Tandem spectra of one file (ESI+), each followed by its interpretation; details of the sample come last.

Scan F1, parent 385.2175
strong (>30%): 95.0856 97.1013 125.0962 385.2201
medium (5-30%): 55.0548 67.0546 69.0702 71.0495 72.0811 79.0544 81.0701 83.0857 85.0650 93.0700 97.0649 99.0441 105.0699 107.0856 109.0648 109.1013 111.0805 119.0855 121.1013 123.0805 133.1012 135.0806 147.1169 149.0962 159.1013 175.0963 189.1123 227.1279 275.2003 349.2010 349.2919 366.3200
Fragments with one fitting formula: 149.0962 C10H13O+, 147.1169 C11H15+, 135.0806 C9H11O+, 119.0855 C9H11+, 111.0805 C7H11O+, 109.1013 C8H13+, 109.0648 C7H9O+, 107.0856 C8H11+, 105.0699 C8H9+, 99.0441 C5H7O2+, 97.1013 C7H13+, 97.0649 C6H9O+, 95.0856 C7H11+, 93.0700 C7H9+, 85.0650 C5H9O+, 83.0857 C6H11+, 81.0701 C6H9+, 79.0544 C6H7+, 72.0811 C4H10N+, 71.0495 C4H7O+, 69.0702 C5H9+, 67.0546 C5H7+, 55.0548 C4H7+. Observed at 238 s.

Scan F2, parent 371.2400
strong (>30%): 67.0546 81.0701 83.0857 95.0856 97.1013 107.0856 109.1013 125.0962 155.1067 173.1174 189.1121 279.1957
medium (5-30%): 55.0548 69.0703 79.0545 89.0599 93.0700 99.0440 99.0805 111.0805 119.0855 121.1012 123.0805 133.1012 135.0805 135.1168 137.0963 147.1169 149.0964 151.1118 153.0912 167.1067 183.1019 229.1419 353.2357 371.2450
Fragments with one fitting formula: 173.1174 C9H17O3+, 155.1067 C9H15O2+, 151.1118 C10H15O+, 149.0964 C10H13O+, 147.1169 C11H15+, 137.0963 C9H13O+, 135.0805 C9H11O+, 119.0855 C9H11+, 111.0805 C7H11O+, 109.1013 C8H13+, 107.0856 C8H11+, 99.0805 C6H11O+, 99.0440 C5H7O2+, 97.1013 C7H13+, 95.0856 C7H11+, 93.0700 C7H9+, 89.0599 C4H9O2+, 83.0857 C6H11+, 81.0701 C6H9+, 79.0545 C6H7+, 69.0703 C5H9+, 67.0546 C5H7+, 55.0548 C4H7+. Ranked ion formulas (unconfirmed): C18H36NaO6+ 0.08. Observed at 240 s.

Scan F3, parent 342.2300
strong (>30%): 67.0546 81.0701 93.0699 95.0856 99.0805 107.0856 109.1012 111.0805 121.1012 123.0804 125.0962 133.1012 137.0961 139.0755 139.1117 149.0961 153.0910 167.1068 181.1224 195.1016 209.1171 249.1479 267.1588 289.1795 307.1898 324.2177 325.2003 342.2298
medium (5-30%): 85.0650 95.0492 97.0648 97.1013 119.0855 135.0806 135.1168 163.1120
Fragments with one fitting formula: 163.1120 C11H15O+, 149.0961 C10H13O+, 137.0961 C9H13O+, 135.0806 C9H11O+, 119.0855 C9H11+, 111.0805 C7H11O+, 109.1012 C8H13+, 107.0856 C8H11+, 99.0805 C6H11O+, 97.1013 C7H13+, 97.0648 C6H9O+, 95.0856 C7H11+, 95.0492 C6H7O+, 93.0699 C7H9+, 85.0650 C5H9O+, 81.0701 C6H9+, 67.0546 C5H7+. Observed at 240 s.

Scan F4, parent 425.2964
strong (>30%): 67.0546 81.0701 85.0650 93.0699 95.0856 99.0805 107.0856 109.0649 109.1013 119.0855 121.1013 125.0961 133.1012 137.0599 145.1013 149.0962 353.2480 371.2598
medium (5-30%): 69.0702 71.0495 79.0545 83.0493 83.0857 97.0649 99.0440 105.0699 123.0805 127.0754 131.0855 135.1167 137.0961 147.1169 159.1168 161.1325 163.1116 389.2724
Fragments with one fitting formula: 161.1325 C12H17+, 159.1168 C12H15+, 149.0962 C10H13O+, 147.1169 C11H15+, 145.1013 C11H13+, 137.0961 C9H13O+, 131.0855 C10H11+, 127.0754 C7H11O2+, 119.0855 C9H11+, 109.1013 C8H13+, 109.0649 C7H9O+, 107.0856 C8H11+, 105.0699 C8H9+, 99.0805 C6H11O+, 99.0440 C5H7O2+, 97.0649 C6H9O+, 95.0856 C7H11+, 93.0699 C7H9+, 85.0650 C5H9O+, 83.0857 C6H11+, 83.0493 C5H7O+, 81.0701 C6H9+, 79.0545 C6H7+, 71.0495 C4H7O+, 69.0702 C5H9+, 67.0546 C5H7+. Observed at 238 s.

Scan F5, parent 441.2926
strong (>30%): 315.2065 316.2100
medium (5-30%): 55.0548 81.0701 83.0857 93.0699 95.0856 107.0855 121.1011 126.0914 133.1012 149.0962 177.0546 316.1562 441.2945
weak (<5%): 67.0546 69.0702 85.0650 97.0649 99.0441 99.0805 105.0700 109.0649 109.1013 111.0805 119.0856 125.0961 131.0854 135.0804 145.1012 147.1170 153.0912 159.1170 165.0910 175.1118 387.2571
Fragments with one fitting formula: 149.0962 C10H13O+, 126.0914 C7H12NO+, 107.0855 C8H11+, 95.0856 C7H11+, 93.0699 C7H9+, 83.0857 C6H11+, 81.0701 C6H9+, 55.0548 C4H7+. Observed at 233 s.

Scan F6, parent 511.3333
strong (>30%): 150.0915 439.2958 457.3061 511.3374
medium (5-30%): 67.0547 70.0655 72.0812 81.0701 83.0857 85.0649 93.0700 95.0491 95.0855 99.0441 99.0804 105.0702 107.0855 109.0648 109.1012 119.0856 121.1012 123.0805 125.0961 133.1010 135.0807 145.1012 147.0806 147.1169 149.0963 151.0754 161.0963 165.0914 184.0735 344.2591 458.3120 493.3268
Fragments with one fitting formula: 150.0915 C9H12NO+, 149.0963 C10H13O+, 147.1169 C11H15+, 145.1012 C11H13+, 135.0807 C9H11O+, 119.0856 C9H11+, 109.1012 C8H13+, 109.0648 C7H9O+, 107.0855 C8H11+, 105.0702 C8H9+, 99.0804 C6H11O+, 99.0441 C5H7O2+, 95.0855 C7H11+, 95.0491 C6H7O+, 93.0700 C7H9+, 85.0649 C5H9O+, 83.0857 C6H11+, 81.0701 C6H9+, 72.0812 C4H10N+, 70.0655 C4H8N+, 67.0547 C5H7+. Observed at 234 s.

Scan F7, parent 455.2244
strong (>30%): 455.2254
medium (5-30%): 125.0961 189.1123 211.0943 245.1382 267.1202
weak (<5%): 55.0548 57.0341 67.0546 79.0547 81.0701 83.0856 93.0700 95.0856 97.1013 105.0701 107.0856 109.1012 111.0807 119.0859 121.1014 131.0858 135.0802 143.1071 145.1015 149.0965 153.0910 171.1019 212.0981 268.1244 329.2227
Best ion formula, uncertain: C21H36NaO9+. Observed at 237 s.
Assigned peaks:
455.2254 C21H36NaO9+ precursor
267.1202 C12H20NaO5+
245.1382 C12H21O5+
211.0943 C9H16NaO4+
189.1123 C9H17O4+
171.1019 C9H15O3+
107.0856 C8H11+
97.1013 C7H13+
83.0856 C6H11+
81.0701 C6H9+

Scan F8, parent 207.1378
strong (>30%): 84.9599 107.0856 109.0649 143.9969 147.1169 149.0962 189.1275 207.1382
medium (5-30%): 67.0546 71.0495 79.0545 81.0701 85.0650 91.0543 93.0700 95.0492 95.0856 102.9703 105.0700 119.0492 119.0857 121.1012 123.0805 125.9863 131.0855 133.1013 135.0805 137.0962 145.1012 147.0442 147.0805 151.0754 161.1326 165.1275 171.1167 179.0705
The ion is C13H19O2+. Estimated probability 1.00. Observed at 241 s.
Assigned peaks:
207.1382 C13H19O2+ precursor
189.1275 C13H17O+
171.1167 C13H15+
165.1275 C11H17O+
161.1326 C12H17+
151.0754 C9H11O2+
149.0962 C10H13O+
147.1169 C11H15+
147.0805 C10H11O+
145.1012 C11H13+
137.0962 C9H13O+
135.0805 C9H11O+
131.0855 C10H11+
119.0857 C9H11+
119.0492 C8H7O+
109.0649 C7H9O+
107.0856 C8H11+
105.0700 C8H9+
95.0856 C7H11+
95.0492 C6H7O+
93.0700 C7H9+
91.0543 C7H7+
85.0650 C5H9O+
81.0701 C6H9+
79.0545 C6H7+
71.0495 C4H7O+
67.0546 C5H7+

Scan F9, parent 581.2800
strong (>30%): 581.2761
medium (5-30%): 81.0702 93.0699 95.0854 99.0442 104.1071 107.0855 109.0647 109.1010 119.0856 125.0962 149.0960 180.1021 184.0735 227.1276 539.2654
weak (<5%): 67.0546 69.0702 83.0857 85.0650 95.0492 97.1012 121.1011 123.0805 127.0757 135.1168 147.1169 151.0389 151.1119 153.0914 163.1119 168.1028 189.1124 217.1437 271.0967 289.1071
Fragments with one fitting formula: 168.1028 C9H14NO2+, 163.1119 C11H15O+, 151.1119 C10H15O+, 147.1169 C11H15+, 127.0757 C7H11O2+, 119.0856 C9H11+, 109.1010 C8H13+, 107.0855 C8H11+, 104.1071 C5H14NO+, 99.0442 C5H7O2+, 97.1012 C7H13+, 95.0854 C7H11+, 95.0492 C6H7O+, 93.0699 C7H9+, 85.0650 C5H9O+, 83.0857 C6H11+, 81.0702 C6H9+, 69.0702 C5H9+, 67.0546 C5H7+. Observed at 238 s.

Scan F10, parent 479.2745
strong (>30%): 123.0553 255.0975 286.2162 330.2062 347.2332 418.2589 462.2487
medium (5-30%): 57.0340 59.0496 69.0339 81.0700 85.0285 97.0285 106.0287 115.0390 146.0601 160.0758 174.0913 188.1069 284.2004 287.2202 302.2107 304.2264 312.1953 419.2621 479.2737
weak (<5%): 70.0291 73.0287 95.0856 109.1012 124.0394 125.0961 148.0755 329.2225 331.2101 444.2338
Best ion formula, uncertain: C25H39N2O7+. Estimated probability 0.88. Observed at 242 s.
Assigned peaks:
479.2737 C25H39N2O7+ precursor
462.2487 C25H36NO7+
418.2589 C24H36NO5+
347.2332 C20H31N2O3+
330.2062 C20H28NO3+
312.1953 C20H26NO2+
304.2264 C19H30NO2+
302.2107 C19H28NO2+
286.2162 C19H28NO+
284.2004 C19H26NO+
255.0975 C11H15N2O5+
188.1069 C12H14NO+
174.0913 C11H12NO+
160.0758 C10H10NO+
148.0755 C9H10NO+
146.0601 C9H8NO+
124.0394 C6H6NO2+
123.0553 C6H7N2O+
115.0390 C5H7O3+
106.0287 C6H4NO+
97.0285 C5H5O2+
95.0856 C7H11+
85.0285 C4H5O2+
81.0700 C6H9+
73.0287 C3H5O2+
69.0339 C4H5O+
59.0496 C3H7O+
57.0340 C3H5O+

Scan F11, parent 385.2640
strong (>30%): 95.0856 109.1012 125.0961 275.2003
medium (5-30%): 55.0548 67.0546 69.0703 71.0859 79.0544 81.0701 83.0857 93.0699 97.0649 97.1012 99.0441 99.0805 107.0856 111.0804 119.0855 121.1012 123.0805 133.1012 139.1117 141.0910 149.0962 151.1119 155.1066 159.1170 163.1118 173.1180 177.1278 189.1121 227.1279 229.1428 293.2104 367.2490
Fragments with one fitting formula: 173.1180 C9H17O3+, 163.1118 C11H15O+, 159.1170 C12H15+, 151.1119 C10H15O+, 149.0962 C10H13O+, 141.0910 C8H13O2+, 139.1117 C9H15O+, 119.0855 C9H11+, 111.0804 C7H11O+, 109.1012 C8H13+, 107.0856 C8H11+, 99.0805 C6H11O+, 99.0441 C5H7O2+, 97.1012 C7H13+, 97.0649 C6H9O+, 95.0856 C7H11+, 93.0699 C7H9+, 83.0857 C6H11+, 81.0701 C6H9+, 79.0544 C6H7+, 71.0859 C5H11+, 69.0703 C5H9+, 67.0546 C5H7+, 55.0548 C4H7+. Observed at 232 s.

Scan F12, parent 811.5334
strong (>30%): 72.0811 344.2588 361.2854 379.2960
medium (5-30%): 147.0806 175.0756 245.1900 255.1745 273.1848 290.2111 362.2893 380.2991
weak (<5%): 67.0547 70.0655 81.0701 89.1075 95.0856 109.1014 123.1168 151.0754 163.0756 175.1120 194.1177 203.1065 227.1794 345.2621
Tentatively Norcholic acid, CC(CC(=O)O)C1CCC2C3C(O)CC4CC(O)CCC4(C)C3CC(O)C12C or a related isomer (C23H38O5, [2M+Na]+). This ion alone may not settle the call. Estimated probability 0.55. Observed at 239 s.
Assigned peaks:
379.2960 C25H40NaO+
273.1848 C18H25O2+
255.1745 C18H23O+
245.1900 C17H25O+
175.0756 C11H11O2+
163.0756 C10H11O2+
147.0806 C10H11O+
81.0701 C6H9+
67.0547 C5H7+

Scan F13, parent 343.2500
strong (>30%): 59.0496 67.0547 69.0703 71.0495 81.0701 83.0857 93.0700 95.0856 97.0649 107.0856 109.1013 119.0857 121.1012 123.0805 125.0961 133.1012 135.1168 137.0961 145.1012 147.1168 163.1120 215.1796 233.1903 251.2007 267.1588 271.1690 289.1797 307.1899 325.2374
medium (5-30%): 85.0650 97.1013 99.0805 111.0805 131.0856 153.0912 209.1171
Ion C19H35O5+, likely [M+H]+ of C19H34O5; structure open. Estimated probability 0.80. Observed at 236 s.
Assigned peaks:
325.2374 C19H33O4+
251.2007 C16H27O2+
233.1903 C16H25O+
215.1796 C16H23+
163.1120 C11H15O+
153.0912 C9H13O2+
147.1168 C11H15+
145.1012 C11H13+
137.0961 C9H13O+
131.0856 C10H11+
119.0857 C9H11+
111.0805 C7H11O+
109.1013 C8H13+
107.0856 C8H11+
99.0805 C6H11O+
97.1013 C7H13+
97.0649 C6H9O+
95.0856 C7H11+
93.0700 C7H9+
85.0650 C5H9O+
83.0857 C6H11+
81.0701 C6H9+
71.0495 C4H7O+
69.0703 C5H9+
67.0547 C5H7+
59.0496 C3H7O+

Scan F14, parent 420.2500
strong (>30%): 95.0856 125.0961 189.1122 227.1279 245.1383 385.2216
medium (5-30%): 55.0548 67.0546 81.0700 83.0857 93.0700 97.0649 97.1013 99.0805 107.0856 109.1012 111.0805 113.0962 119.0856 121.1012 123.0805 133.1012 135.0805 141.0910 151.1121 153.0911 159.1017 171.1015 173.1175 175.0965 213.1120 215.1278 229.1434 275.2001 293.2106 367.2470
Best ion formula, uncertain: C22H39KNO4+. This ion alone may not settle the call. Estimated probability 0.79. Observed at 233 s.
Assigned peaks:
293.2106 C18H29O3+
275.2001 C18H27O2+
229.1434 C12H21O4+
227.1279 C12H19O4+
215.1278 C11H19O4+
213.1120 C11H17O4+
189.1122 C9H17O4+
175.0965 C8H15O4+
173.1175 C9H17O3+
171.1015 C9H15O3+
159.1017 C8H15O3+
153.0911 C9H13O2+
151.1121 C10H15O+
141.0910 C8H13O2+
135.0805 C9H11O+
119.0856 C9H11+
113.0962 C7H13O+
111.0805 C7H11O+
109.1012 C8H13+
107.0856 C8H11+
99.0805 C6H11O+
97.1013 C7H13+
97.0649 C6H9O+
95.0856 C7H11+
93.0700 C7H9+
83.0857 C6H11+
81.0700 C6H9+
67.0546 C5H7+
55.0548 C4H7+

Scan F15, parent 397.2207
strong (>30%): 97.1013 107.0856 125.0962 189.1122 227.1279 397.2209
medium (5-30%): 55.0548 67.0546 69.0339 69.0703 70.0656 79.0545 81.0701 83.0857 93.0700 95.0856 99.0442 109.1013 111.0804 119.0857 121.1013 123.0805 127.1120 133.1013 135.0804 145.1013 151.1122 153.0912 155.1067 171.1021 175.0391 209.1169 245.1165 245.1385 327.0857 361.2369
Fragments with one fitting formula: 171.1021 C9H15O3+, 155.1067 C9H15O2+, 151.1122 C10H15O+, 145.1013 C11H13+, 135.0804 C9H11O+, 127.1120 C8H15O+, 119.0857 C9H11+, 111.0804 C7H11O+, 109.1013 C8H13+, 107.0856 C8H11+, 99.0442 C5H7O2+, 97.1013 C7H13+, 95.0856 C7H11+, 93.0700 C7H9+, 83.0857 C6H11+, 81.0701 C6H9+, 79.0545 C6H7+, 70.0656 C4H8N+, 69.0703 C5H9+, 69.0339 C4H5O+, 67.0546 C5H7+, 55.0548 C4H7+. Observed at 237 s.

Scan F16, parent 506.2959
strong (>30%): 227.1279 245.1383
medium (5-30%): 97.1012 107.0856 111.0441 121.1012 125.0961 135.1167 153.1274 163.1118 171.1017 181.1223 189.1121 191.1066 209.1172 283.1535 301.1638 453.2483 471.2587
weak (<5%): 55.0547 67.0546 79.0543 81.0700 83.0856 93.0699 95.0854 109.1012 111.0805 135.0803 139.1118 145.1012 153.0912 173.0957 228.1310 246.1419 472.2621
Best ion formula, uncertain: C24H44NO10+. Estimated probability 0.88. Observed at 242 s.
Assigned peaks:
471.2587 C24H39O9+
453.2483 C24H37O8+
301.1638 C15H25O6+
283.1535 C15H23O5+
245.1383 C12H21O5+
227.1279 C12H19O4+
209.1172 C12H17O3+
191.1066 C12H15O2+
189.1121 C9H17O4+
181.1223 C11H17O2+
171.1017 C9H15O3+
163.1118 C11H15O+
153.1274 C10H17O+
145.1012 C11H13+
139.1118 C9H15O+
111.0441 C6H7O2+
109.1012 C8H13+
107.0856 C8H11+
97.1012 C7H13+
83.0856 C6H11+
67.0546 C5H7+

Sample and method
Sample origin: Homo sapiens
Mass spectrometer: Q Exactive
Study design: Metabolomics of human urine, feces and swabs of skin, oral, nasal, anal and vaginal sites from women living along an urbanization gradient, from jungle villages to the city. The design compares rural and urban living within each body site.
Sample: method: C18 positive ESI, Q Exactive; clinical group: healthy; extract: ethanol-water (9:1); material: feces
Dataset: Amerindians UrbanizationGradient
